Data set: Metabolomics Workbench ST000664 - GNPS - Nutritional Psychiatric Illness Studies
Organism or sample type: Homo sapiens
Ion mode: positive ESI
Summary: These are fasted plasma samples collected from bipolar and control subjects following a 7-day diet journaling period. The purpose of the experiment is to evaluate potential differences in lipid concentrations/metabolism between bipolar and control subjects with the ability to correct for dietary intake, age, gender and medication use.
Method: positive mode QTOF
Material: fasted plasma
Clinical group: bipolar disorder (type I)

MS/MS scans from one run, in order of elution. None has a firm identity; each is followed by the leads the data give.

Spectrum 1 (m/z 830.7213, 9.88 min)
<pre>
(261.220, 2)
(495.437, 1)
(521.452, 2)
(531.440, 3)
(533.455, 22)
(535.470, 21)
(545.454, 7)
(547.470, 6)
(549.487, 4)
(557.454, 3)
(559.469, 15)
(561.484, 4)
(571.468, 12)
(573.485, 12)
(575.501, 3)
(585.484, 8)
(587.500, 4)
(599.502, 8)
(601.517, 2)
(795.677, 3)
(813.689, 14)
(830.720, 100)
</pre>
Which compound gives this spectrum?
The ion is C52H96NO6+. This scan alone may not settle the call.

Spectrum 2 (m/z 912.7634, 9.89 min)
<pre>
(575.502, 6) "C37H67O4+"
(577.518, 10) "C37H69O4+"
(599.502, 4) "C39H67O4+"
(601.518, 94) "C39H69O4+"
(603.533, 45) "C39H71O4+"
(613.480, 6)
(615.497, 3)
(625.519, 5) "C41H69O4+"
(877.729, 3)
(895.737, 27) "C57H99O7+ loss of NH3"
(912.765, 100) "precursor"
</pre>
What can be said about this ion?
Tentative composition C57H102NO7+.

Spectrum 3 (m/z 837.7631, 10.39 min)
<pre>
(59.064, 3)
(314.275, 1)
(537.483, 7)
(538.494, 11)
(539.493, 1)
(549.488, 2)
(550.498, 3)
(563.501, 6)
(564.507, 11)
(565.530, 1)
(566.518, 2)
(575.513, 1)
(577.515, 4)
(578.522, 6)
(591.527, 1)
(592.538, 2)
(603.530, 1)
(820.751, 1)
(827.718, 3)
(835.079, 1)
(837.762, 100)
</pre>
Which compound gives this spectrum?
Tentative composition C51H101N2O6+. Another ion of the same compound would help confirm this.

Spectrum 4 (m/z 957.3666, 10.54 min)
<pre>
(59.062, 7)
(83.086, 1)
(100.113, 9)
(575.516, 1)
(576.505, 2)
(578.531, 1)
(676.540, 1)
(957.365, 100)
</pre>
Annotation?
Fragments with one fitting formula: 100.113 C6H14N+, 83.086 C6H11+.

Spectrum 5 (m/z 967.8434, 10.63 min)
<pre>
(59.063, 6)
(881.764, 1)
(882.760, 25) "C56H100NO6+ loss of C5H11N"
(885.784, 1)
(907.768, 1)
(950.814, 1) "C61H108NO6+ loss of NH3"
(964.765, 1)
(967.841, 100) "precursor"
</pre>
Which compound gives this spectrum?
Tentative composition C61H111N2O6+. Another ion of the same compound would help confirm this. (p = 0.75)

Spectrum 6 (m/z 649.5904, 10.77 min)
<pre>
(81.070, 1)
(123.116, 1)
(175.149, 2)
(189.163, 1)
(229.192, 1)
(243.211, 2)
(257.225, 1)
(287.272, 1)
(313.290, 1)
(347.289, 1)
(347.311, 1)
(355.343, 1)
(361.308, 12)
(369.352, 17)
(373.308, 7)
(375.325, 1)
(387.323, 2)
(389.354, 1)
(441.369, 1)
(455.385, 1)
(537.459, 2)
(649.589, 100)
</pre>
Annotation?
Fragments with one fitting formula: 123.116 C9H15+, 81.070 C6H9+.

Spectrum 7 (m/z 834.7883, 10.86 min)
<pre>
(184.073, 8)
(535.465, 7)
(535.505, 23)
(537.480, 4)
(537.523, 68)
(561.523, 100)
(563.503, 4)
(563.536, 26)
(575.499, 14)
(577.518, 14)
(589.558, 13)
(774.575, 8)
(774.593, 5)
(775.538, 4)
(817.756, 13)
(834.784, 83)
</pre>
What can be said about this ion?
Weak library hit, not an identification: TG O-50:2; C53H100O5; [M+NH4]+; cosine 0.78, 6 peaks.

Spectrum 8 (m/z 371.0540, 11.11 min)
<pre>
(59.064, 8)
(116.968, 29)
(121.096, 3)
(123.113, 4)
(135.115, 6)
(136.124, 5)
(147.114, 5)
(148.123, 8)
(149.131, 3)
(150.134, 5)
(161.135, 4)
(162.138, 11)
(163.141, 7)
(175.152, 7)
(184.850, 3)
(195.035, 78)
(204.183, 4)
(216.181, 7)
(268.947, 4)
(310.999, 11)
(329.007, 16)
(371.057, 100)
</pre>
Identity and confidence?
Reads as metal adduct ion. This scan alone may not settle the call. (p = 0.76)

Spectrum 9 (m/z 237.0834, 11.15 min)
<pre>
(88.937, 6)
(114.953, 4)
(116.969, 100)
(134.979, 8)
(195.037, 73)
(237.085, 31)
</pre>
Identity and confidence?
Reads as calcium adduct ion (CaC8H21O3S+). (p = 0.93)

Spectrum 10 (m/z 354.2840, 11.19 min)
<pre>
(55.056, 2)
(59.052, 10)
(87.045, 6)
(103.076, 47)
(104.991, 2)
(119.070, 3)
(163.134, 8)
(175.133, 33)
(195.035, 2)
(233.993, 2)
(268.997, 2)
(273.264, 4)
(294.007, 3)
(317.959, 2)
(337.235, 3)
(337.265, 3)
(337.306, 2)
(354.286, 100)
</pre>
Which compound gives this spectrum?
Fragments with one fitting formula: 163.134 C8H19O3+, 119.070 C5H11O3+, 103.076 C5H11O2+.

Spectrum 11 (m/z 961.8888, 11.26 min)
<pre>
(577.518, 8)
(578.519, 10) "C36H68NO4+"
(605.551, 2)
(606.552, 3)
(632.557, 1)
(633.577, 1) "C36H77N2O6+"
(634.587, 1)
(659.591, 2) "C38H79N2O6+"
(660.604, 4)
(661.611, 6)
(662.616, 13)
(687.627, 7)
(688.630, 17)
(879.713, 1)
(879.751, 1)
(944.819, 1)
(944.840, 1)
(944.881, 2)
(958.783, 1)
(961.893, 100) "precursor"
</pre>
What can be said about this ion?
Tentative composition C60H117N2O6+. Another ion of the same compound would help confirm this. (p = 0.61)

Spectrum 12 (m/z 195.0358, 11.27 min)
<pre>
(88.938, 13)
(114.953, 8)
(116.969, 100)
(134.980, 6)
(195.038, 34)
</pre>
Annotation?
Reads as inorganic or metal-containing ion. (p = 0.80)

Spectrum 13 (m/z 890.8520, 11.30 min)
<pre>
(547.470, 6)
(575.494, 20)
(577.522, 8) "C37H69O4+"
(589.553, 17)
(591.564, 100)
(592.539, 3)
(593.588, 62) "C39H77O3+"
(603.527, 10)
(603.548, 7)
(605.548, 8) "C39H73O4+"
(617.586, 76) "C41H77O3+"
(619.597, 17)
(645.617, 19) "C43H81O3+"
(647.632, 4) "C43H83O3+"
(749.503, 3)
(808.579, 10)
(873.826, 21) "C57H109O5+ loss of NH3"
</pre>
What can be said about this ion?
Tentative composition C57H112NO5+. Another ion of the same compound would help confirm this. (p = 0.58)

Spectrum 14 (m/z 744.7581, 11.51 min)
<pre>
(71.085, 3)
(97.102, 4)
(125.131, 4)
(153.165, 3)
(181.195, 3)
(184.073, 6)
(279.230, 7)
(433.404, 3)
(447.495, 50) "C32H63+"
(464.524, 10)
(603.530, 7)
(629.623, 3)
(727.731, 99) "C50H95O2+ loss of NH3"
(744.758, 100) "precursor"
</pre>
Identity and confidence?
C50H98NO2+; most likely C50H94O2 as [M+NH4]+. No structure assigned. (p = 0.80).
Possible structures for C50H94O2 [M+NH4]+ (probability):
dotriacontyl (9Z,12Z,15Z)-octadeca-9,12,15-trienoate, CCC=CCC=CCC=CCCCCCCCC(=O)OCCCCCCCCCCCCCCCCCCCCCCCCCCCCCCCC, p=28%
CCC=CCC=CCC=CCCCCCCCC(=O)OCCCCCCCCCCCCCCCCCCCCCCCCCCCCC(C)CC, p=8%
CCC=CCC=CCC=CCCCCCCCC(=O)OCCCCCCCCCCCCCCCCCCCCCCCCCCCCCC(C)C, p=7%
not listed, p=57%

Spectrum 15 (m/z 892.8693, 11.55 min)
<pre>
(59.062, 4)
(369.351, 4) "C27H45+"
(549.490, 7)
(565.559, 4)
(575.380, 6)
(577.516, 21)
(591.570, 14) "C39H75O3+"
(593.587, 83) "C39H77O3+"
(605.545, 7)
(619.601, 100) "C41H79O3+"
(621.616, 18)
(647.630, 30)
(649.629, 4)
(810.612, 5)
(827.654, 6)
(827.677, 5)
(834.601, 8)
(845.653, 3)
(857.703, 10)
(875.823, 9)
(875.859, 16)
(890.004, 4)
</pre>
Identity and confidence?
C57H114NO5+; most likely C57H110O5 as [M+NH4]+. No structure assigned. This scan alone may not settle the call. (p = 0.74)

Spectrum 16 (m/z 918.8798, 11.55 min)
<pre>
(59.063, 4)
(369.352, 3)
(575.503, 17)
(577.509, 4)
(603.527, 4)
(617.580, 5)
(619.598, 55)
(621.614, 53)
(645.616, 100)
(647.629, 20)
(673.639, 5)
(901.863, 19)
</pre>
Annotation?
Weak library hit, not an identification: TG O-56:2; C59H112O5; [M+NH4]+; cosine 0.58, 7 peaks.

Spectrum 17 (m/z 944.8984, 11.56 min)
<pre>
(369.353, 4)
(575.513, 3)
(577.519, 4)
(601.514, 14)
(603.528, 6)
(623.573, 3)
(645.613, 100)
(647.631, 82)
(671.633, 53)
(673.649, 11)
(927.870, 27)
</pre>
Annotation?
Tentative composition C61H118NO5+. Another ion of the same compound would help confirm this.

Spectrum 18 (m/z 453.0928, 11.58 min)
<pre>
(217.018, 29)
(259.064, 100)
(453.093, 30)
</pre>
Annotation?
Ranked ion formulas (unconfirmed): C17H22N2NaO9S+ 0.10.

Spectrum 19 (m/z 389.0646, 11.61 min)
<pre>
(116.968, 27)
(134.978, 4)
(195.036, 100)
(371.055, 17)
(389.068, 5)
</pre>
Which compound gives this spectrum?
Possibly a dimer of the ion at 195.036. Precursor loses H2O to 371.055.

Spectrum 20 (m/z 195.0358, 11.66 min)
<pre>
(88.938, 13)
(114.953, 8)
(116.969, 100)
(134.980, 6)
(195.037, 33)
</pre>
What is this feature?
Reads as inorganic or metal-containing ion. (p = 0.80)

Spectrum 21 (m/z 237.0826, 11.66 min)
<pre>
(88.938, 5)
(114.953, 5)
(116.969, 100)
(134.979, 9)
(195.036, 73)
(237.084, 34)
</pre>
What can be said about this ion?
Reads as calcium adduct ion (CaC8H21O3S+). (p = 0.93)

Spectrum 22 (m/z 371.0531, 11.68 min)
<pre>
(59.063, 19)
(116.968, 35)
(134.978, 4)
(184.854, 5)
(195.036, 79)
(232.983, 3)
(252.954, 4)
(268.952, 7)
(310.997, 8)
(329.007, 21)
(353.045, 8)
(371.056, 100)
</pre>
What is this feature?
Reads as metal adduct ion. (p = 0.78)
